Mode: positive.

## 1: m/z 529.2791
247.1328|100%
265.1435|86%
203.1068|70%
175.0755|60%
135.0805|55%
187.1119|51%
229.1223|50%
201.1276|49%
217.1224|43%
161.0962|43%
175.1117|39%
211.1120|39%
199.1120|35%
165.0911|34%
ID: Ion formula probably C30H41O8+. Eluted at 9.9 min.
Annotated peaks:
  265.1435 C15H21O4+
  247.1328 C15H19O3+
  229.1223 C15H17O2+
  217.1224 C14H17O2+
  211.1120 C15H15O+
  203.1068 C13H15O2+
  201.1276 C14H17O+
  199.1120 C14H15O+
  187.1119 C13H15O+
  175.1117 C12H15O+
  175.0755 C11H11O2+
  165.0911 C10H13O2+
  161.0962 C11H13O+
  135.0805 C9H11O+

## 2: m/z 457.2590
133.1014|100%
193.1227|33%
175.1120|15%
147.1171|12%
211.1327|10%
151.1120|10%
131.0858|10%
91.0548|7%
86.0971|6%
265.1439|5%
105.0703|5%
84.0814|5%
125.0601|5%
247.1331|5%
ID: Small ions: 147.1171 C11H15+, 133.1014 C10H13+, 131.0858 C10H11+, 105.0703 C8H9+, 91.0548 C7H7+, 86.0971 C5H12N+. Formula: undetermined. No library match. Eluted at 9.9 min.

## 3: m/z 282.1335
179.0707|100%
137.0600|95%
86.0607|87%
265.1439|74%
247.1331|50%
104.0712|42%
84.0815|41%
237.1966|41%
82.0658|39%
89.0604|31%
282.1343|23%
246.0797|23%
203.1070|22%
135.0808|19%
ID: Ion formula probably C14H20NO5+. Eluted at 10.0 min.
Annotated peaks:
  282.1343 C14H20NO5+ precursor
  203.1070 C13H15O2+
  179.0707 C10H11O3+
  137.0600 C8H9O2+
  135.0808 C9H11O+
  104.0712 C4H10NO2+
  89.0604 C4H9O2+
  86.0607 C4H8NO+
  84.0815 C5H10N+
  82.0658 C5H8N+

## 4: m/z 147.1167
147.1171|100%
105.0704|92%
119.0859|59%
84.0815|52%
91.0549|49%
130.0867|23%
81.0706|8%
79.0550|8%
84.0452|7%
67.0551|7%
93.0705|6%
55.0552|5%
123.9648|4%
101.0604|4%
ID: Precursor loses C2H4 to 119.0859, C3H6 to 105.0704, C4H8 to 91.0549. Small ions: 119.0859 C9H11+, 105.0704 C8H9+, 93.0705 C7H9+, 91.0549 C7H7+, 81.0706 C6H9+, 79.0550 C6H7+, 67.0551 C5H7+, 55.0552 C4H7+. Possible markers: 91.0549 (benzyl or tropylium). Formula: undetermined. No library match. Eluted at 9.9 min.

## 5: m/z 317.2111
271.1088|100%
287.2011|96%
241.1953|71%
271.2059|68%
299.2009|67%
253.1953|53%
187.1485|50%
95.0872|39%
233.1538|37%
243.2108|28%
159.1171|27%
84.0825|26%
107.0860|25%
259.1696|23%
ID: Precursor loses H2O to 299.2009, CH2O to 287.2011, CH2O2 to 271.2059, CH2O2 + H2O to 253.1953. Small ions: 159.1171 C12H15+, 107.0860 C8H11+. Formula: undetermined. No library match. Eluted at 10.0 min.

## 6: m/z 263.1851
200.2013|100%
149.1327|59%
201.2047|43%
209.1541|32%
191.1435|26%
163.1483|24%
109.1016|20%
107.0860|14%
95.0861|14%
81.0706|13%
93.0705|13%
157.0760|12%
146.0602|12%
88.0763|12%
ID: Likely formula C13H26O5 ([M+H]+, ion C13H27O5+). Eluted at 9.9 min.
Annotated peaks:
  209.1541 C13H21O2+
  191.1435 C13H19O+
  163.1483 C12H19+
  149.1327 C11H17+
  109.1016 C8H13+
  107.0860 C8H11+
  95.0861 C7H11+
  93.0705 C7H9+
  81.0706 C6H9+

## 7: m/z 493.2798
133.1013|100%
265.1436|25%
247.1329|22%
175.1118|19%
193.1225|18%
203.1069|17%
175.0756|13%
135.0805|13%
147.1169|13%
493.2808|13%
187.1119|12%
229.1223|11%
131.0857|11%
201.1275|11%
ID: Ion formula probably C27H41O8+. Eluted at 9.9 min.
Annotated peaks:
  493.2808 C27H41O8+ precursor
  265.1436 C15H21O4+
  247.1329 C15H19O3+
  229.1223 C15H17O2+
  203.1069 C13H15O2+
  201.1275 C14H17O+
  193.1225 C12H17O2+
  187.1119 C13H15O+
  175.1118 C12H15O+
  175.0756 C11H11O2+
  147.1169 C11H15+
  135.0805 C9H11O+
  133.1013 C10H13+
  131.0857 C10H11+

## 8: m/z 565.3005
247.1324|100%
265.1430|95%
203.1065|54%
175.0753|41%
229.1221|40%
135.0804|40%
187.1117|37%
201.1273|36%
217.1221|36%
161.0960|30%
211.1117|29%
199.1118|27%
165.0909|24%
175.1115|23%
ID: Ion formula probably C30H45O10+. Eluted at 9.9 min.
Annotated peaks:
  211.1117 C15H15O+
  201.1273 C14H17O+
  199.1118 C14H15O+
  187.1117 C13H15O+
  175.0753 C11H11O2+
  165.0909 C10H13O2+
  161.0960 C11H13O+
  135.0804 C9H11O+

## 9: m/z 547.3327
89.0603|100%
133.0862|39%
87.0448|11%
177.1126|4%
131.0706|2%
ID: Likely dodecaethylene glycol, OCCOCCOCCOCCOCCOCCOCCOCCOCCOCCOCCOCCO (C24H50O13, [M+H]+). Class: Organooxygen compounds. Eluted at 10.0 min.
Candidates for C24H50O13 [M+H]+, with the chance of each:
  0.84 dodecaethylene glycol, OCCOCCOCCOCCOCCOCCOCCOCCOCCOCCOCCOCCO
  0.16 something else
Annotated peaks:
  133.0862 C6H13O3+ from *CCOCCOCCO
  89.0603 C4H9O2+ from *CCOCCO
  87.0448 C4H7O2+

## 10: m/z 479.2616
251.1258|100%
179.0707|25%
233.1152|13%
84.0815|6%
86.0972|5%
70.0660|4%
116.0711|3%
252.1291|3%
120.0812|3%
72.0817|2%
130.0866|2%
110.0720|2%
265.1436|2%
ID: Ion formula probably C24H40NaO8+. Another ion of the same compound would help confirm this. Eluted at 9.9 min.
Annotated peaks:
  251.1258 C12H20NaO4+
  233.1152 C12H18NaO3+
  179.0707 C10H11O3+

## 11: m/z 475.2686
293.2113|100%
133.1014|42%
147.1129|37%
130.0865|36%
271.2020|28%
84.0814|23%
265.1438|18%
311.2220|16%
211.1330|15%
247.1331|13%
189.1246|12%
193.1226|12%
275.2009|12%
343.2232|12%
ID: Ion formula probably C28H35N4O3+. Another ion of the same compound would help confirm this. Eluted at 9.9 min.
Annotated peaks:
  311.2220 C16H29N3O3+•
  275.2009 C18H27O2+
  271.2020 C14H27N2O3+
  265.1438 C13H19N3O3+•
  211.1330 C12H19O3+
  193.1226 C12H17O2+
  189.1246 C8H17N2O3+
  147.1129 C6H15N2O2+
  133.1014 C10H13+
  130.0865 C6H12NO2+
  84.0814 C5H10N+

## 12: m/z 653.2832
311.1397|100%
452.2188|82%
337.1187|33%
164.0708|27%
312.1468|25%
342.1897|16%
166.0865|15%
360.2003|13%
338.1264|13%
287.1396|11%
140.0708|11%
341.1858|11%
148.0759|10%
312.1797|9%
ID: Formula: undetermined. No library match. Eluted at 9.9 min.

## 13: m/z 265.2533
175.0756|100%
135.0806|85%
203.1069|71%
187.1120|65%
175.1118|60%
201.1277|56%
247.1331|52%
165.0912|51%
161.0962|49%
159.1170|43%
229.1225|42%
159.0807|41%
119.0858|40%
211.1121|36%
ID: Formula: undetermined. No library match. Eluted at 9.9 min.

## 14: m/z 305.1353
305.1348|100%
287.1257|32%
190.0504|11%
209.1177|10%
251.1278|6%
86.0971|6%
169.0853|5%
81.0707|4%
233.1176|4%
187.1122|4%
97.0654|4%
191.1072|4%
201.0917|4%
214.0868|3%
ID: Precursor loses H2O to 287.1257. Small ions: 97.0654 C6H9O+, 86.0971 C5H12N+, 81.0707 C6H9+. Possible markers: 86.0971 (leucine or isoleucine immonium). Formula: undetermined. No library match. Eluted at 9.9 min.

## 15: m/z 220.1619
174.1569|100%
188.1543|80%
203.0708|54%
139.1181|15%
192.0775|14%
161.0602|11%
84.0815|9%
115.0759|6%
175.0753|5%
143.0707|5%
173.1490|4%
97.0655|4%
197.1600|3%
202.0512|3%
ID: Precursor loses CH2O2 to 174.1569. Formula: undetermined. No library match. Eluted at 10.0 min.

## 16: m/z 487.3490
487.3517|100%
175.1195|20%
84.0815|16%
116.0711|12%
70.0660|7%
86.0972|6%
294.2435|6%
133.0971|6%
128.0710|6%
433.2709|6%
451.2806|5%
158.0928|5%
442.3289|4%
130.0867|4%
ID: Precursor loses CH3NO to 442.3289. Small ions: 158.0928 C6H12N3O2+, 133.0971 C5H13N2O2+, 116.0711 C5H10NO2+, 86.0972 C5H12N+, 84.0815 C5H10N+, 70.0660 C4H8N+. Possible markers: 86.0972 (leucine or isoleucine immonium), 84.0815 (lysine or pipecolate immonium), 70.0660 (proline immonium). Formula: undetermined. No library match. Eluted at 10.0 min.

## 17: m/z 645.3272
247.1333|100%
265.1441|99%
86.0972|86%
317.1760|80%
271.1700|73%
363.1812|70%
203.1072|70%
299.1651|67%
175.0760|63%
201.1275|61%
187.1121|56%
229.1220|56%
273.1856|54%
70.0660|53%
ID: Small ions: 86.0972 C5H12N+, 70.0660 C4H8N+. Possible markers: 86.0972 (leucine or isoleucine immonium), 70.0660 (proline immonium). Formula: undetermined. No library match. Eluted at 10.0 min.

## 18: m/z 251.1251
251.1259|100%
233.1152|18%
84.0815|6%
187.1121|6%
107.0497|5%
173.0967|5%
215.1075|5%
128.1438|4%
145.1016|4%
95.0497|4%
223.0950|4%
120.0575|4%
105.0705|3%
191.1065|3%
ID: Precursor loses H2O to 233.1152, C2H4 to 223.0950. Small ions: 95.0497 C6H7O+, 84.0815 C5H10N+. Possible markers: 84.0815 (lysine or pipecolate immonium). Formula: undetermined. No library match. Eluted at 9.9 min.

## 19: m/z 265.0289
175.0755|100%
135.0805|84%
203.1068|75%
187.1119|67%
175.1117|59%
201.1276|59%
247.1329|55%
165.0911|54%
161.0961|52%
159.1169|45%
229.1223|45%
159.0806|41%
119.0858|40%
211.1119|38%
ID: Formula: undetermined. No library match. Eluted at 9.9 min.

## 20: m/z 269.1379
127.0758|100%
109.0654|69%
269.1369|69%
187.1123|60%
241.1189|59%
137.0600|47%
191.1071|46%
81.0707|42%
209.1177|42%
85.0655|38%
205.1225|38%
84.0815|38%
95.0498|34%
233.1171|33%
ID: Precursor loses 2 H2O to 233.1171, C2H4O2 to 209.1177, CH2O2 + H2O to 205.1225. Small ions: 109.0654 C7H9O+, 95.0498 C6H7O+, 85.0655 C5H9O+, 84.0815 C5H10N+, 81.0707 C6H9+. Possible markers: 84.0815 (lysine or pipecolate immonium). Formula: undetermined. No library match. Eluted at 10.0 min.

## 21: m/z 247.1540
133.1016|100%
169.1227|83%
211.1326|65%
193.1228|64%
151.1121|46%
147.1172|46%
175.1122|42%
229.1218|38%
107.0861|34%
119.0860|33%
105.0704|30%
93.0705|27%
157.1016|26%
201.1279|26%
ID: Likely formula C12H22O5 ([M+H]+, ion C12H23O5+). Eluted at 10.0 min.
Annotated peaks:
  193.1228 C12H17O2+
  175.1122 C12H15O+
  169.1227 C10H17O2+
  157.1016 C12H13+
  151.1121 C10H15O+
  147.1172 C11H15+
  133.1016 C10H13+
  119.0860 C9H11+
  107.0861 C8H11+
  105.0704 C8H9+
  93.0705 C7H9+

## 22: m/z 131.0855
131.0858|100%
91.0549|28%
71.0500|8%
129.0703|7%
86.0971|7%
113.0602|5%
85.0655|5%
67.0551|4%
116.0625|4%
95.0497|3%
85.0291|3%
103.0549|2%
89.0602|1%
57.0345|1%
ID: Small ions: 129.0703 C10H9+, 103.0549 C8H7+, 91.0549 C7H7+, 67.0551 C5H7+. Possible markers: 91.0549 (benzyl or tropylium). Formula: undetermined. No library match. Eluted at 9.9 min.

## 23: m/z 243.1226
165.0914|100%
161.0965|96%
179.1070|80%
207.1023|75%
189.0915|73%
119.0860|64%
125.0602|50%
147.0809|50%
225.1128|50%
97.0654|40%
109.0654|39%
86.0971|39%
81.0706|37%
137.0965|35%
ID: Precursor loses H2O to 225.1128, 2 H2O to 207.1023, 3 H2O to 189.0915, CH2O2 + H2O to 179.1070. Small ions: 119.0860 C9H11+, 109.0654 C7H9O+, 97.0654 C6H9O+, 86.0971 C5H12N+, 81.0706 C6H9+. Possible markers: 86.0971 (leucine or isoleucine immonium). Formula: undetermined. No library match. Eluted at 10.0 min.

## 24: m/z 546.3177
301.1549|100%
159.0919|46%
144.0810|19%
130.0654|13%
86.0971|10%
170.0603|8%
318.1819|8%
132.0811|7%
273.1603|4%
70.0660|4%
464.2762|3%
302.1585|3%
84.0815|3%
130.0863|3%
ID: Small ions: 159.0919 C10H11N2+, 144.0810 C10H10N+, 132.0811 C9H10N+, 130.0654 C9H8N+, 86.0971 C5H12N+. Possible markers: 159.0919 (tryptophan immonium). Ranked ion formulas (unconfirmed): C29H44N3O7+ (97% of fragment height). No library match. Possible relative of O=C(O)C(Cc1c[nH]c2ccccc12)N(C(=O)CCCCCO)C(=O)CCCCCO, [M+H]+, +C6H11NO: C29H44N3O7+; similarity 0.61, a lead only. Eluted at 9.9 min.

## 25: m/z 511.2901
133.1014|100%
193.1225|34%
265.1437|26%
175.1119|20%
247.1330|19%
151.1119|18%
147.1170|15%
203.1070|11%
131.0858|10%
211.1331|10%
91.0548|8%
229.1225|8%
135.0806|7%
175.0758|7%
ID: Likely formula C26H40N4O5 ([M+Na]+, ion C26H40N4NaO5+). Class: Polypeptides. Another ion of the same compound would help confirm this. Eluted at 9.9 min.
Annotated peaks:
  229.1225 C15H17O2+
  211.1331 C12H19O3+
  203.1070 C13H15O2+
  193.1225 C12H17O2+
  175.1119 C12H15O+
  175.0758 C11H11O2+
  151.1119 C10H15O+
  147.1170 C11H15+
  135.0806 C9H11O+
  133.1014 C10H13+
  131.0858 C10H11+
  91.0548 C7H7+

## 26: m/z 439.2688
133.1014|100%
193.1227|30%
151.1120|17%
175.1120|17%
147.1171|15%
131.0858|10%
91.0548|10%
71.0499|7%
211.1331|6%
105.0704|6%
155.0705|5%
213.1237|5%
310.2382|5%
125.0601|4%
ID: Ion formula probably C24H39O7+. Another ion of the same compound would help confirm this. Eluted at 9.9 min.
Annotated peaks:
  211.1331 C12H19O3+
  193.1227 C12H17O2+
  175.1120 C12H15O+
  155.0705 C8H11O3+
  151.1120 C10H15O+
  147.1171 C11H15+
  133.1014 C10H13+
  131.0858 C10H11+
  125.0601 C7H9O2+
  105.0704 C8H9+
  91.0548 C7H7+
  71.0499 C4H7O+

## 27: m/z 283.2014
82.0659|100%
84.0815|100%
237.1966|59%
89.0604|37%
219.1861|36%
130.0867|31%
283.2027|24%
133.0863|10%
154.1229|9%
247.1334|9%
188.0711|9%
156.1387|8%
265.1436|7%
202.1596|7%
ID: Ion formula probably C15H27N2O3+. A better scan would help confirm this. Eluted at 10.0 min.
Annotated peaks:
  283.2027 C15H27N2O3+ precursor
  237.1966 C14H25N2O+
  219.1861 C14H23N2+
  202.1596 C14H20N+
  156.1387 C9H18NO+
  154.1229 C9H16NO+
  130.0867 C6H12NO2+
  84.0815 C5H10N+
  82.0659 C5H8N+

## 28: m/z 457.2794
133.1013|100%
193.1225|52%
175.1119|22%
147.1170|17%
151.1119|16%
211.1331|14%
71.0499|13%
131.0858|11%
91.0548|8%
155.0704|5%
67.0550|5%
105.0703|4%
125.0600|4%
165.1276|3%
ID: Ion formula probably C24H41O8+. Eluted at 9.8 min.
Annotated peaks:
  211.1331 C12H19O3+
  193.1225 C12H17O2+
  175.1119 C12H15O+
  155.0704 C8H11O3+
  151.1119 C10H15O+
  147.1170 C11H15+
  133.1013 C10H13+
  131.0858 C10H11+
  105.0703 C8H9+
  91.0548 C7H7+
  71.0499 C4H7O+
  67.0550 C5H7+

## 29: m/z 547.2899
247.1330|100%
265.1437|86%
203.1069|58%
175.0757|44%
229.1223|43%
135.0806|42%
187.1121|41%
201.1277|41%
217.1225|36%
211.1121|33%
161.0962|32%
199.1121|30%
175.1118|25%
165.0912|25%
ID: Ranked ion formulas (unconfirmed): C30H43O9+ (100% of fragment height). If right, neutral C30H42O9, [M+H]+. Assuming C30H43O9+: main product ions: 265.1437 C15H21O4+, 247.1330 C15H19O3+, 229.1223 C15H17O2+, 217.1225 C14H17O2+, 211.1121 C15H15O+, 203.1069 C13H15O2+, 201.1277 C14H17O+, 199.1121 C14H15O+, 187.1121 C13H15O+, 175.1118 C12H15O+, 175.0757 C11H11O2+, 165.0912 C10H13O2+, 161.0962 C11H13O+, 135.0806 C9H11O+. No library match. Eluted at 9.9 min.

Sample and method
Organism: Mus musculus
Mass spectrometer: Q-Exactive
Study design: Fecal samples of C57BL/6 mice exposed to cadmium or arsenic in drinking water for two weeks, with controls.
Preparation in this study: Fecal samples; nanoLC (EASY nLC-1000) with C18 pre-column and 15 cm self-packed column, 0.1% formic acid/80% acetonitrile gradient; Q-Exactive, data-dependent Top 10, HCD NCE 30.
This injection: medium: drinking water; time: 2 weeks exposure; material: feces; strain: C57BL/6; method: nanoLC Q-Exactive positive DDA
Project: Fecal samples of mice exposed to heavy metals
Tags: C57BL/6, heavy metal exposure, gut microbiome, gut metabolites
